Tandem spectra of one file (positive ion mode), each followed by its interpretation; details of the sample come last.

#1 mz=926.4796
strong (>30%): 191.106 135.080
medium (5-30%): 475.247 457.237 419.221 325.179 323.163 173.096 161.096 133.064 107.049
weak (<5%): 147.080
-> Tentatively CC(C)(c1ccc(OCC(O)COc2ccc(C(C)(C)c3ccc(OCC4CO4)cc3)cc2)cc1)c1ccc(OCC(O)COc2ccc(C(C)(C)c3ccc(OCC4CO4)cc3)cc2)cc1 or a related isomer (C57H64O10, [M+NH4]+). Confidence 0.52. tR 1294 s.
Candidates for C57H64O10 [M+NH4]+, with the chance of each: CC(C)(c1ccc(OCC(O)COc2ccc(C(C)(C)c3ccc(OCC4CO4)cc3)cc2)cc1)c1ccc(OCC(O)COc2ccc(C(C)(C)c3ccc(OCC4CO4)cc3)cc2)cc1, p=38%; not listed, p=62%
Fragment ions: m/z 107.049 C7H7O+; m/z 133.064 C9H9O+; m/z 135.080 C9H11O+; m/z 147.080 C10H11O+; m/z 161.096 C11H13O+; m/z 173.096 C12H13O+; m/z 191.106 C12H15O2+; m/z 323.163 C21H23O3+; m/z 325.179 C21H25O3+; m/z 419.221 C27H31O4+; m/z 457.237 C30H33O4+; m/z 475.247 C30H35O5+

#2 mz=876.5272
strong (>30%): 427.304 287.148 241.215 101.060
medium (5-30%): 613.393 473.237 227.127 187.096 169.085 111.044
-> Fragments with one fitting formula: 111.044 C6H7O2+, 101.060 C5H9O2+. tR 1438 s.

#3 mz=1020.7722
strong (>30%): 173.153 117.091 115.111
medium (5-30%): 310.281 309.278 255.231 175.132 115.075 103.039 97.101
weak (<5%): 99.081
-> Tentative composition C52H110NO17+. Confidence 0.64. tR 1435 s.
Candidates for C52H106O17 [M+NH4]+, with the chance of each: CCCCOCC(C)OCC(C)OCC(C)OCC(C)OCC(C)OCC(C)OCC(C)OCC(C)OCC(C)OCC(C)OCC(C)OCC(C)OCC(C)OCC(C)OCC(C)OCC(C)O, p=48%; not listed, p=52%
Fragment ions: m/z 97.101 C7H13+; m/z 99.081 C6H11O+; m/z 103.039 C4H7O3+; m/z 115.075 C6H11O2+; m/z 115.111 C7H15O+; m/z 117.091 C6H13O2+; m/z 173.153 C10H21O2+; m/z 175.132 C9H19O3+; m/z 255.231 C16H31O2+; m/z 309.278 C20H37O2+

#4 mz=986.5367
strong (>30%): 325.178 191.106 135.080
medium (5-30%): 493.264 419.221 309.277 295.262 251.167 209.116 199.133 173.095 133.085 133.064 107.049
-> Tentative composition C60H76NO11+. Confidence 0.74. tR 1329 s.
Candidates for C60H72O11 [M+NH4]+, with the chance of each: CC(C)OCC(O)COc1ccc(C(C)(C)c2ccc(OCC(O)COc3ccc(C(C)(C)c4ccc(OCC(O)COc5ccc(C(C)(C)c6ccc(OCC7CO7)cc6)cc5)cc4)cc3)cc2)cc1 (in silico), p=13%; not listed, p=87%
Fragment ions: m/z 107.049 C7H7O+; m/z 133.064 C9H9O+; m/z 135.080 C9H11O+; m/z 173.095 C12H13O+; m/z 191.106 C12H15O2+; m/z 199.133 C11H19O3+; m/z 209.116 C12H17O3+; m/z 251.167 C18H21N+•; m/z 295.262 C19H35O2+; m/z 309.277 C20H37O2+; m/z 325.178 C21H25O3+; m/z 419.221 C27H31O4+; m/z 493.264 C23H41O11+

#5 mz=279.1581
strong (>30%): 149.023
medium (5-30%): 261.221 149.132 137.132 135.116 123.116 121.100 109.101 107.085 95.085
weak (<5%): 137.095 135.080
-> C16H23O4+; most likely C16H22O4 as [M+H]+. No structure assigned. Likely class: Benzene and substituted derivatives. Confidence 0.97. tR 1318 s.
Candidates for C16H22O4 [M+H]+, with the chance of each: Dibutyl phthalate, CCCCOC(=O)c1ccccc1C(=O)OCCCC, p=20%; Diisobutyl phthalate, CC(C)COC(=O)c1ccccc1C(=O)OCC(C)C, p=11%; MEHP, CCCCC(CC)COC(=O)c1ccccc1C(=O)O, p=6%; Octyl hydrogen phthalate, CCCCCCCCOC(=O)c1ccccc1C(=O)O, p=4%; not listed, p=59%
Fragment ions: m/z 95.085 C7H11+; m/z 107.085 C8H11+; m/z 109.101 C8H13+; m/z 121.100 C9H13+; m/z 123.116 C9H15+; m/z 135.080 C9H11O+; m/z 135.116 C10H15+; m/z 137.095 C9H13O+; m/z 137.132 C10H17+; m/z 149.023 C8H5O3+; m/z 149.132 C11H17+

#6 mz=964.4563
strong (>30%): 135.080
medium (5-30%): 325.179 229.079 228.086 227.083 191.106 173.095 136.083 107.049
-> Fragments with one fitting formula: 135.080 C9H11O+, 107.049 C7H7O+. tR 1281 s.

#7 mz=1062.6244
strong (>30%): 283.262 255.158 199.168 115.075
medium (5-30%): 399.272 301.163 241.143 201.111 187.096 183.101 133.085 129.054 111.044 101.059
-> Fragments with one fitting formula: 133.085 C6H13O3+, 129.054 C6H9O3+, 115.075 C6H11O2+, 111.044 C6H7O2+, 101.059 C5H9O2+. tR 1308 s.

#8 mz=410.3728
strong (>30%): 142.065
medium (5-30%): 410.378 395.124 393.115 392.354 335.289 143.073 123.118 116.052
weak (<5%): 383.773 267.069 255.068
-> Tentative composition C24H48N3O2+. A better scan would help confirm this. Confidence 0.77. tR 1255 s.
Fragment ions: m/z 142.065 C10H8N+; m/z 143.073 C10H9N+•; m/z 410.378 precursor

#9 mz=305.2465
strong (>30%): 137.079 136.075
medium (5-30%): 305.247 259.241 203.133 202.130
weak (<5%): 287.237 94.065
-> Tentative composition C20H33O2+. Some main peaks are unassigned, so the spectrum may be mixed. tR 1347 s.

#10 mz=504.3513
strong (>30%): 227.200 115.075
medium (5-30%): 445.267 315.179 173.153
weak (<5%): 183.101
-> Formula candidates: C26H50NO8+ (score 0.82, explains 100%). Assuming C26H50NO8+: peaks explained: 315.179 C16H27O6+, 227.200 C14H27O2+, 183.101 C10H15O3+, 173.153 C10H21O2+, 115.075 C6H11O2+. tR 1301 s.

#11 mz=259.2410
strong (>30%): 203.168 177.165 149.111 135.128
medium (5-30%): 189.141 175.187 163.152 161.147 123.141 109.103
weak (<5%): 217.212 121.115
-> Composition C19H31+; not identified further. A better scan would help confirm this. Some main peaks are unassigned, so the spectrum may be mixed. tR 1371 s.

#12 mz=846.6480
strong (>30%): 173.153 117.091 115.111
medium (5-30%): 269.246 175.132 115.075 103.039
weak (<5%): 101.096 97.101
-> C43H92NO14+; most likely C43H88O14 as [M+NH4]+. No structure assigned. Likely class: Organooxygen compounds. Confidence 0.84. tR 1270 s.
Candidates for C43H88O14 [M+NH4]+, with the chance of each: CCCCOCC(C)OCC(C)OCC(C)OCC(C)OCC(C)OCC(C)OCC(C)OCC(C)OCC(C)OCC(C)OCC(C)OCC(C)OCC(C)O (in silico), p=17%; CCCCOC(C)COC(C)COC(C)COC(C)COC(C)COC(C)COC(C)COC(C)COC(C)COC(C)COC(C)COC(C)COC(C)CO, p=9%; not listed, p=74%
Fragment ions: m/z 97.101 C7H13+; m/z 101.096 C6H13O+; m/z 103.039 C4H7O3+; m/z 115.075 C6H11O2+; m/z 115.111 C7H15O+; m/z 117.091 C6H13O2+; m/z 173.153 C10H21O2+; m/z 175.132 C9H19O3+; m/z 269.246 C17H33O2+

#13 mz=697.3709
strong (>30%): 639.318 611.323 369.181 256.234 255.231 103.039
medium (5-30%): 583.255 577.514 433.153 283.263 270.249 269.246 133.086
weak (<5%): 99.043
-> Fragments with one fitting formula: 133.086 C6H13O3+, 103.039 C4H7O3+. tR 1236 s.

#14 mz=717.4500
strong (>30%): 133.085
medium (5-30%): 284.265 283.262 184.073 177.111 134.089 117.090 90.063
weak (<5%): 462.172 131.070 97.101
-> Fragments with one fitting formula: 133.085 C6H13O3+, 117.090 C6H13O2+. Formula candidates: C36H65N2O12+ (score 0.14, explains 78%). tR 1297 s.

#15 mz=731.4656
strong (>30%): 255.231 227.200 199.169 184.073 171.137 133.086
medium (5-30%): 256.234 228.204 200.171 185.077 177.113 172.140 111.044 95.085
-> Fragments with one fitting formula: 171.137 C10H19O2+, 133.086 C6H13O3+, 111.044 C6H7O2+, 95.085 C7H11+. tR 1413 s.

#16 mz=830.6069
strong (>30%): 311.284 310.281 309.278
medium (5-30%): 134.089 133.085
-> Tentative composition C42H86NO14+. What was isolated is the M+2 isotope of that ion. tR 1415 s.

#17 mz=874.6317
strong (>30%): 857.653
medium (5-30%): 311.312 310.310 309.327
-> Tentative composition C44H90NO15+. What was isolated is the M+2 isotope of that ion. tR 1403 s.

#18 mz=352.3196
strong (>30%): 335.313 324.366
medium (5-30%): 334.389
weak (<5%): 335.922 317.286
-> Composition C22H42NO2+; not identified further. A better scan would help confirm this. Some main peaks are unassigned, so the spectrum may be mixed. tR 1240 s.

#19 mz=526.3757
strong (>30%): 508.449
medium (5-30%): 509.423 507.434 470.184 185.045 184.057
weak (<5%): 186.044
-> Tentative composition C26H55NO7P+. What was isolated is the M+2 isotope of that ion. tR 1425 s.

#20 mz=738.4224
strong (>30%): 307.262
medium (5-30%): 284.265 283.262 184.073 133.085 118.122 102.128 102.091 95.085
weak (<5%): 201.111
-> Fragments with one fitting formula: 118.122 C6H16NO+, 102.128 C6H16N+, 102.091 C5H12NO+, 95.085 C7H11+. Formula candidates: C35H64NO15+ (score 0.20, explains 76%). tR 1386 s.

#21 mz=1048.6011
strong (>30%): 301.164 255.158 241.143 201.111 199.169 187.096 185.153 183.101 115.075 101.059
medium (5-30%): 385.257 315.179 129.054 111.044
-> Tentative composition C52H90NO20+. Confidence 0.58. tR 1247 s.
Fragment ions: m/z 101.059 C5H9O2+; m/z 111.044 C6H7O2+; m/z 115.075 C6H11O2+; m/z 129.054 C6H9O3+; m/z 183.101 C10H15O3+; m/z 185.153 C11H21O2+; m/z 187.096 C9H15O4+; m/z 199.169 C12H23O2+; m/z 201.111 C10H17O4+; m/z 241.143 C13H21O4+; m/z 255.158 C14H23O4+; m/z 301.164 C15H25O6+; m/z 315.179 C16H27O6+; m/z 385.257 C21H37O6+

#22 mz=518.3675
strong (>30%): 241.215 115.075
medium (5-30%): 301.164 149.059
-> Formula candidates: C27H52NO8+ (score 0.78, explains 100%); C28H56NO3S2+ (score 0.09, explains 100%). Assuming C27H52NO8+: peaks explained: 301.164 C15H25O6+, 241.215 C15H29O2+, 149.059 C9H9O2+, 115.075 C6H11O2+. tR 1439 s.

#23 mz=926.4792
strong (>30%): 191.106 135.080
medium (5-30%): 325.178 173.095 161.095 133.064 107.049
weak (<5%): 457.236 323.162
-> Tentatively CC(C)(c1ccc(OCC(O)COc2ccc(C(C)(C)c3ccc(OCC4CO4)cc3)cc2)cc1)c1ccc(OCC(O)COc2ccc(C(C)(C)c3ccc(OCC4CO4)cc3)cc2)cc1 or a related isomer (C57H64O10, [M+NH4]+). Confidence 0.52. tR 1228 s.
Candidates for C57H64O10 [M+NH4]+, with the chance of each: CC(C)(c1ccc(OCC(O)COc2ccc(C(C)(C)c3ccc(OCC4CO4)cc3)cc2)cc1)c1ccc(OCC(O)COc2ccc(C(C)(C)c3ccc(OCC4CO4)cc3)cc2)cc1, p=38%; not listed, p=62%
Fragment ions: m/z 107.049 C7H7O+; m/z 133.064 C9H9O+; m/z 135.080 C9H11O+; m/z 161.095 C11H13O+; m/z 173.095 C12H13O+; m/z 191.106 C12H15O2+; m/z 323.162 C21H23O3+; m/z 325.178 C21H25O3+; m/z 457.236 C30H33O4+

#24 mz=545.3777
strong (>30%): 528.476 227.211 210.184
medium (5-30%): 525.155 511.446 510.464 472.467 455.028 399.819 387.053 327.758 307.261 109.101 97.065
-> Fragments with one fitting formula: 109.101 C8H13+, 97.065 C6H9O+. tR 1395 s.

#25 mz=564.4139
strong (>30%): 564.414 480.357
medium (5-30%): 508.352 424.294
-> Tentative composition C35H54N3O3+. Confidence 0.52. tR 1426 s.
Fragment ions: m/z 424.294 C26H38N3O2+; m/z 480.357 C30H46N3O2+ (C5H8O lost); m/z 508.352 C31H46N3O3+ (C4H8 lost); m/z 564.414 precursor

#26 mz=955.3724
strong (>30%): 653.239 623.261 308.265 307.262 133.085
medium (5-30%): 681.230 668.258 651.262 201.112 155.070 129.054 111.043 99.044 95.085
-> Fragments with one fitting formula: 155.070 C8H11O3+, 99.044 C5H7O2+, 95.085 C7H11+. tR 1248 s.

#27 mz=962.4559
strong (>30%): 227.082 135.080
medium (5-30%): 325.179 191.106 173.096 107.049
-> Fragments with one fitting formula: 135.080 C9H11O+, 107.049 C7H7O+. tR 1265 s.

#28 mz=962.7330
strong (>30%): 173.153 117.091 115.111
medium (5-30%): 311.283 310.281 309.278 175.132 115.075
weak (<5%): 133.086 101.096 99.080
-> Tentative composition C49H104NO16+. Confidence 0.50. tR 1396 s.
Candidates for C49H100O16 [M+NH4]+, with the chance of each: CCCCOCC(C)OCC(C)OCC(C)OCC(C)OCC(C)OCC(C)OCC(C)OCC(C)OCC(C)OCC(C)OCC(C)OCC(C)OCC(C)OCC(C)OCC(C)O (in silico), p=13%; not listed, p=87%
Fragment ions: m/z 99.080 C6H11O+; m/z 101.096 C6H13O+; m/z 115.075 C6H11O2+; m/z 115.111 C7H15O+; m/z 117.091 C6H13O2+; m/z 133.086 C6H13O3+; m/z 173.153 C10H21O2+; m/z 175.132 C9H19O3+; m/z 309.278 C20H37O2+

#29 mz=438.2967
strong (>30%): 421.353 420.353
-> Composition C21H45NO6P+; not identified further. A better scan would help confirm this. Some main peaks are unassigned, so the spectrum may be mixed. tR 1308 s.

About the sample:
Organism: Homo sapiens
MS platform: LTQ Orbitrap Velos
Treatment: icMERS-CoV infection
Method: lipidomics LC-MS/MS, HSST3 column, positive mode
Material: primary lung fibroblasts
Time: 0 h
Dataset: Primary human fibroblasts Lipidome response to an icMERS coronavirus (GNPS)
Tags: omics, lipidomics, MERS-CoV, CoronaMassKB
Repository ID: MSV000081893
